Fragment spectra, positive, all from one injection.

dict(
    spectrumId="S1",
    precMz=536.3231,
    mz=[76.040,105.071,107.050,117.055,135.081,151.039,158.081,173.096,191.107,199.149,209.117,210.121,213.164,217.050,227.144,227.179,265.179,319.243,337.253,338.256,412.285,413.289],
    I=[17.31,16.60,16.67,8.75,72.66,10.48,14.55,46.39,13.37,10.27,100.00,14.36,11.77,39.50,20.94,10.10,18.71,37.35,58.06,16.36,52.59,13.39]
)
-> Best ion formula, uncertain: C29H46NO8+. (p = 0.51). tR 468 s.
Fragment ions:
  412.285 C26H38NO3+ loss of C3H8O5
  337.253 C24H33O+ loss of C5H13NO7
  265.179 C16H25O3+
  227.179 C17H23+
  227.144 C16H19O+
  217.050 C12H9O4+
  213.164 C16H21+
  209.117 C12H17O3+
  199.149 C15H19+
  191.107 C12H15O2+
  173.096 C12H13O+
  158.081 C7H12NO3+
  151.039 C8H7O3+
  135.081 C9H11O+
  117.055 C5H9O3+
  107.050 C7H7O+
  105.071 C8H9+
  76.040 C2H6NO2+

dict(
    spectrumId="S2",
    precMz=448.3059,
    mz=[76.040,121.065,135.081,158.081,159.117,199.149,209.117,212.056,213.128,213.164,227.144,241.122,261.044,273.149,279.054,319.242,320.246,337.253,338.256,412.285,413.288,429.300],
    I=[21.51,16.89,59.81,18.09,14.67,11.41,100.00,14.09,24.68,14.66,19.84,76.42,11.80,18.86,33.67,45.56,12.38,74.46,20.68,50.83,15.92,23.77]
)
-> [M+H-H2O]+ of C26H43NO6; probably glycocholic acid, CC(CCC(=O)NCC(=O)O)C1CCC2C3C(O)CC4CC(O)CCC4(C)C3CC(O)C12C or a near isomer. Likely class: Steroids and steroid derivatives. (p = 0.75). tR 468 s.
Fragment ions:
  412.285 C26H38NO3+ loss of 2 H2O
  337.253 C24H33O+ loss of C2H9NO4
  319.242 C24H31+ loss of C2H11NO5
  273.149 C17H21O3+ loss of C9H21NO2
  241.122 C16H17O2+
  227.144 C16H19O+
  213.164 C16H21+
  213.128 C15H17O+
  212.056 C9H10NO5+
  209.117 C12H17O3+
  199.149 C15H19+
  159.117 C12H15+
  158.081 C7H12NO3+
  135.081 C9H11O+
  121.065 C8H9O+
  76.040 C2H6NO2+

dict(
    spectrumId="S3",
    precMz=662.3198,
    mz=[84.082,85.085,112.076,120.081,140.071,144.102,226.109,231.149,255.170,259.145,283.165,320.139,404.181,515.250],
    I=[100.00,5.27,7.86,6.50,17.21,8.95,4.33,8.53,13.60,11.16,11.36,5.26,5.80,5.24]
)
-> Best ion formula, uncertain: C35H44N5O8+. Likely class: Carboxylic acids and derivatives. (p = 0.77). tR 469 s.
Fragment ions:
  515.250 C26H35N4O7+ loss of C9H9NO
  404.181 C20H26N3O6+
  283.165 C14H23N2O4+
  259.145 C15H19N2O2+
  255.170 C13H23N2O3+
  231.149 C14H19N2O+
  144.102 C7H14NO2+
  140.071 C7H10NO2+
  120.081 C8H10N+
  112.076 C6H10NO+
  84.082 C5H10N+

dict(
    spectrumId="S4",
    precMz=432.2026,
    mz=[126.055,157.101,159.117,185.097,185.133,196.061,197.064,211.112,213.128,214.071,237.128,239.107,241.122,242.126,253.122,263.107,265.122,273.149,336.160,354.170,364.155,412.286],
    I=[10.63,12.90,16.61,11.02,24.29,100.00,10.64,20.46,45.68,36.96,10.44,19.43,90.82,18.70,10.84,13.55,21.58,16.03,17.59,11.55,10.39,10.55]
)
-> Reads as calcium adduct ion (CaC17H34N3O7+). (p = 0.57). tR 469 s.

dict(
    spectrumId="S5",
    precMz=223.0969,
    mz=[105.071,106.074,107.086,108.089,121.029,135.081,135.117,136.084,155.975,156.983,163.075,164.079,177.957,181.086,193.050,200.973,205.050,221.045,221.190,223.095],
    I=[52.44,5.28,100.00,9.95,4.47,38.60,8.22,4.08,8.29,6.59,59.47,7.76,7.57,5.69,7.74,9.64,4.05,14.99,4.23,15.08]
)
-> Likely formula C12H14O4 ([M+H]+, ion C12H15O4+). (p = 0.87). tR 470 s.
Fragment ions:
  223.095 C12H15O4+ precursor
  193.050 C10H9O4+ loss of C2H6
  181.086 C10H13O3+ loss of C2H2O
  163.075 C10H11O2+ loss of C2H4O2
  135.117 C10H15+ loss of C2O4
  135.081 C9H11O+ loss of C3H4O3
  121.029 C7H5O2+ loss of C5H10O2
  107.086 C8H11+ loss of C4H4O4
  105.071 C8H9+ loss of C4H6O4

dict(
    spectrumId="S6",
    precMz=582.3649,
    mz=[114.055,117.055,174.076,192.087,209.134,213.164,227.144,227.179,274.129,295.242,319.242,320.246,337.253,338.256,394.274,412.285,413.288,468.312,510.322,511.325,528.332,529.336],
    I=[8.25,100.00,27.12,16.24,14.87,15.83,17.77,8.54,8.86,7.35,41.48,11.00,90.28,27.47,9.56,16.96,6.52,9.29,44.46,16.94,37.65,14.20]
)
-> Best ion formula, uncertain: C31H52NO9+. (p = 0.67). tR 470 s.
Fragment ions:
  528.332 C31H46NO6+ loss of 3 H2O
  510.322 C31H44NO5+ loss of H8O4
  468.312 C29H42NO4+ loss of C2H10O5
  412.285 C23H40O6+•
  319.242 C24H31+
  295.242 C22H31+
  274.129 C12H20NO6+
  227.179 C17H23+
  227.144 C16H19O+
  213.164 C16H21+
  209.134 C16H17+
  192.087 C7H14NO5+
  174.076 C7H12NO4+
  117.055 C5H9O3+
  114.055 C5H8NO2+

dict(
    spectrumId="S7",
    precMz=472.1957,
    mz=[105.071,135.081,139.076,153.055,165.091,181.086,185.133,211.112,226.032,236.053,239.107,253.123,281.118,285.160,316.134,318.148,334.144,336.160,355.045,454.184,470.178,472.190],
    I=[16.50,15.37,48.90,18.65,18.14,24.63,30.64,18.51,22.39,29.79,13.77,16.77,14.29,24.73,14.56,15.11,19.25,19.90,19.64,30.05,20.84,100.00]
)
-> Low-mass fragments fit 135.081 C9H11O+, 105.071 C8H9+. Formula candidates: C23H31NNaO8+, score 0.23. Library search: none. tR 471 s.

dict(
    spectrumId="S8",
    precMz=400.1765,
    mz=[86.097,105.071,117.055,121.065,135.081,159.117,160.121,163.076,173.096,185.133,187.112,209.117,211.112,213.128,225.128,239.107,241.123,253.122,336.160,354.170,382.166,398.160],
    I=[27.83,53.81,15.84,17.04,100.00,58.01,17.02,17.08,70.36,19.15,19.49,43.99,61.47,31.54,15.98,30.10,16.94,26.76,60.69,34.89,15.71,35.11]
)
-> Best ion formula, uncertain: C22H26NO6+. This ion alone may not settle the call. (p = 0.52). tR 472 s.
Fragment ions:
  382.166 C22H24NO5+ loss of H2O
  354.170 C21H24NO4+ loss of CH2O2
  336.160 C21H22NO3+ loss of CH2O2 + H2O
  253.122 C17H17O2+ loss of C5H9NO4
  241.123 C16H17O2+ loss of C6H9NO4
  239.107 C16H15O2+ loss of C6H11NO4
  225.128 C16H17O+ loss of C6H9NO5
  213.128 C15H17O+ loss of C7H9NO5
  211.112 C15H15O+ loss of C7H11NO5
  209.117 C12H17O3+ loss of C10H9NO3
  187.112 C13H15O+
  185.133 C14H17+
  173.096 C12H13O+
  163.076 C10H11O2+
  159.117 C12H15+
  135.081 C9H11O+
  121.065 C8H9O+
  117.055 C5H9O3+
  105.071 C8H9+
  86.097 C5H12N+

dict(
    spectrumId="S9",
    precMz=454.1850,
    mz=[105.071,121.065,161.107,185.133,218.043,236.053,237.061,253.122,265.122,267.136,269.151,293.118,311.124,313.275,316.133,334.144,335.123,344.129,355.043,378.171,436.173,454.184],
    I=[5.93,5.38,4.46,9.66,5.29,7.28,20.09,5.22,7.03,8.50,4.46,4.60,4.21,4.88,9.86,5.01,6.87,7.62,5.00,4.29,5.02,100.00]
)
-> Low-mass fragments fit 161.107 C10H13N2+, 121.065 C8H9O+, 105.071 C8H9+. Formula candidates: C17H32N3O9S+, score 0.15. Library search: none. tR 472 s.

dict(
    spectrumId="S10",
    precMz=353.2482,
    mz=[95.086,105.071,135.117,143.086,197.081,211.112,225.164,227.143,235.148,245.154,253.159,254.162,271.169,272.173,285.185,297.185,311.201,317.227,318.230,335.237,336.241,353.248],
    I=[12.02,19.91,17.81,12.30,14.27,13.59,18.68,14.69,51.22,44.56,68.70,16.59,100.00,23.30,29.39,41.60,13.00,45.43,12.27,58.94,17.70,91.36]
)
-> Composition C24H33O2+; not identified further. This scan alone may not settle the call. (p = 0.96). tR 473 s.
Fragment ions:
  353.248 C24H33O2+ precursor
  335.237 C24H31O+ loss of H2O
  317.227 C24H29+ loss of 2 H2O
  311.201 C21H27O2+ loss of C3H6
  297.185 C20H25O2+ loss of C4H8
  285.185 C19H25O2+ loss of C5H8
  271.169 C18H23O2+ loss of C6H10
  253.159 C18H21O+ loss of C6H12O
  245.154 C16H21O2+ loss of C8H12
  235.148 C18H19+ loss of C6H14O2
  227.143 C16H19O+ loss of C8H14O
  225.164 C17H21+ loss of C7H12O2
  211.112 C15H15O+ loss of C9H18O
  143.086 C11H11+
  135.117 C10H15+
  105.071 C8H9+
  95.086 C7H11+

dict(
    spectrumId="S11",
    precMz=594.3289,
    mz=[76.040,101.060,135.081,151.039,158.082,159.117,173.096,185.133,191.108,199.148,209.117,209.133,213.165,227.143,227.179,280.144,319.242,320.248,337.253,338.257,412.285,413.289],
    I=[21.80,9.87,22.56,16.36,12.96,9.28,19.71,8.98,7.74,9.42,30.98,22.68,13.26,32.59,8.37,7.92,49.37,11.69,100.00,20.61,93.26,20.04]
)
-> Low-mass fragments fit 159.117 C12H15+, 158.082 C7H12NO3+, 135.081 C9H11O+, 101.060 C5H9O2+, 76.040 C2H6NO2+. No confident formula. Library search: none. tR 473 s.

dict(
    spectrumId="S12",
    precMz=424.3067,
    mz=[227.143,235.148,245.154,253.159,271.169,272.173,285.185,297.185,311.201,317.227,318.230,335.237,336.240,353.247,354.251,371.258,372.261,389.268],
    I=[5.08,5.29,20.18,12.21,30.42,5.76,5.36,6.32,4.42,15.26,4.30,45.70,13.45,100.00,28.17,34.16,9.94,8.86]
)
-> Tentatively 7-Ketodeoxycholic acid, CC(CCC(=O)O)C1CCC2C3C(=O)CC4CC(O)CCC4(C)C3CC(O)C12C (C24H38O5, [M+NH4]+). Likely class: Steroids and steroid derivatives. (p = 0.66). tR 473 s.
Structure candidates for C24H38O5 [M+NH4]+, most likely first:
  7-Ketodeoxycholic acid, CC(CCC(=O)O)C1CCC2C3C(=O)CC4CC(O)CCC4(C)C3CC(O)C12C: 0.66
  not listed: 0.34
Fragment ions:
  389.268 C24H37O4+ loss of H2O + NH3
  371.258 C24H35O3+ loss of 2 H2O + NH3
  353.247 C24H33O2+ loss of H9NO3
  335.237 C24H31O+ loss of H11NO4
  311.201 C21H27O2+ loss of C3H15NO3
  227.143 C16H19O+ loss of C8H23NO4

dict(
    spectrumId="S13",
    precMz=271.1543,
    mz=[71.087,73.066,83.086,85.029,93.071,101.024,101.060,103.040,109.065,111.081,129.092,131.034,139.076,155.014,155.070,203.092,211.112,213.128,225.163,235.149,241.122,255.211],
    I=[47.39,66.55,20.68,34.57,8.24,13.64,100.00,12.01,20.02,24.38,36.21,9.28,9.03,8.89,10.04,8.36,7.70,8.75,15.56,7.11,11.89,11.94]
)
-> Best ion formula, uncertain: C14H23O5+. (p = 0.75). tR 479 s.
Fragment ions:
  203.092 C9H15O5+ loss of C5H8
  155.070 C8H11O3+ loss of C6H12O2
  139.076 C8H11O2+ loss of C6H12O3
  131.034 C5H7O4+ loss of C9H16O
  129.092 C7H13O2+ loss of C7H10O3
  111.081 C7H11O+ loss of C7H12O4
  109.065 C7H9O+ loss of C7H14O4
  103.040 C4H7O3+ loss of C10H16O2
  101.060 C5H9O2+ loss of C9H14O3
  101.024 C4H5O3+ loss of C10H18O2
  93.071 C7H9+ loss of C7H14O5
  85.029 C4H5O2+ loss of C10H18O3
  83.086 C6H11+ loss of C8H12O5
  73.066 C4H9O+ loss of C10H14O4
  71.087 C5H11+

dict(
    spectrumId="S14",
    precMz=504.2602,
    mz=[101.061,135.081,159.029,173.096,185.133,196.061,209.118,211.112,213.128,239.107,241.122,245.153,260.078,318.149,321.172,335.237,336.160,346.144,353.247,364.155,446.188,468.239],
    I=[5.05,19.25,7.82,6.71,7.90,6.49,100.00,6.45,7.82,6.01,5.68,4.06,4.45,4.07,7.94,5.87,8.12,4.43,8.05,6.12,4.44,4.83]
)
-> Best ion formula, uncertain: C27H38NO8+. This spectrum alone may not be enough to confirm it. (p = 0.52). tR 481 s.
Fragment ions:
  468.239 C27H34NO6+ loss of 2 H2O
  353.247 C24H33O2+ loss of C3H5NO6
  335.237 C24H31O+ loss of C3H7NO7
  321.172 C18H25O5+ loss of C9H13NO3
  260.078 C10H14NO7+
  245.153 C16H21O2+
  241.122 C16H17O2+
  239.107 C16H15O2+
  213.128 C15H17O+
  211.112 C15H15O+
  209.118 C12H17O3+
  196.061 C9H10NO4+
  185.133 C14H17+
  173.096 C12H13O+
  159.029 C6H7O5+
  135.081 C9H11O+
  101.061 C5H9O2+

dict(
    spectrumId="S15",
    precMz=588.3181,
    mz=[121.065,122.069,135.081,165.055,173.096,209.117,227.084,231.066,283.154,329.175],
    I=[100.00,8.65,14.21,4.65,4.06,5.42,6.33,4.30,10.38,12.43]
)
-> Low-mass fragments fit 135.081 C9H11O+, 121.065 C8H9O+. No confident formula. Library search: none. tR 481 s.

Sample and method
Organism: Fusarium fujikuroi
Acquired on: Q Exactive
Study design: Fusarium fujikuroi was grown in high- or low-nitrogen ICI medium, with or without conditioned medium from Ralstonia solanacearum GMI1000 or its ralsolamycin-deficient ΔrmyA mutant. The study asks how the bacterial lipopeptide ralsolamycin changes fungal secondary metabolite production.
Sample: medium: low-nitrogen ICI medium (6 mM NH4NO3); material: culture extract; treatment: unconditioned medium control
Study: Fusarium
Keywords: Co-Culture 10% ICI 100% ICI
